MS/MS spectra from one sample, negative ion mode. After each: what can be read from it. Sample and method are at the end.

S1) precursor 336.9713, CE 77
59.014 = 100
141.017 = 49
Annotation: Likely salt cluster ion: C6H12O10PNaK-. Retention 6.0 min.

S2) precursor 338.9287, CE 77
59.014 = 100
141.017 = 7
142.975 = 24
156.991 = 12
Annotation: Likely salt cluster ion: C5H10O10PK2-. Retention 6.0 min.

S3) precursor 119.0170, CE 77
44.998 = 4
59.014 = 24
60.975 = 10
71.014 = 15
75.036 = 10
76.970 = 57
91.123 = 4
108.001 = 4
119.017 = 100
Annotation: Likely inorganic or metal-containing ion. A better scan would help confirm this. The spectrum may be mixed. Retention 6.0 min.

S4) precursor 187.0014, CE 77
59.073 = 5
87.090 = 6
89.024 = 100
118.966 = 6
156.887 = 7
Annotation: Neutral losses: H3PO4 to 89.024. Small ions: 89.024 C3H5O3-. Possible markers: 89.024 (lactate). Candidate ion formulas, none certain: C3H8O7P- (51% of fragment height). If right, neutral C3H9O7P, [M-H]-. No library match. Retention 6.0 min.

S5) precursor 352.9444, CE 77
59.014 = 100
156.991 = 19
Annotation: Likely salt cluster ion: C6H12O10PK2-. Retention 6.0 min.

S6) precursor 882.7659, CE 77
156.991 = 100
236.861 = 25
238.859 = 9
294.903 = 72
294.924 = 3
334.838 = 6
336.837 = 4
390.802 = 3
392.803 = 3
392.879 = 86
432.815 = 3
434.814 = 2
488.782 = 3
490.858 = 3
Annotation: Likely salt cluster ion: C12H12O24ClNa10K2-. Retention 6.0 min.

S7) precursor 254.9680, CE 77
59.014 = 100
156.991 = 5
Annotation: Likely salt cluster ion: C6H9O6K2-. Retention 6.0 min.

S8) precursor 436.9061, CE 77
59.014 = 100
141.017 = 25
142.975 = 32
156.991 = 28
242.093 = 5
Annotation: Likely salt cluster ion: C5H7O14PNa5-. Retention 6.0 min.

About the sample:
Organism: Mus musculus
Acquired on: Thermo orbitrap exploris 240
Treatment: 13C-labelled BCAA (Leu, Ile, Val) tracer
Material: differentiated brown adipocytes
Genotype: control (empty vector)
Time: 6 h
Sample: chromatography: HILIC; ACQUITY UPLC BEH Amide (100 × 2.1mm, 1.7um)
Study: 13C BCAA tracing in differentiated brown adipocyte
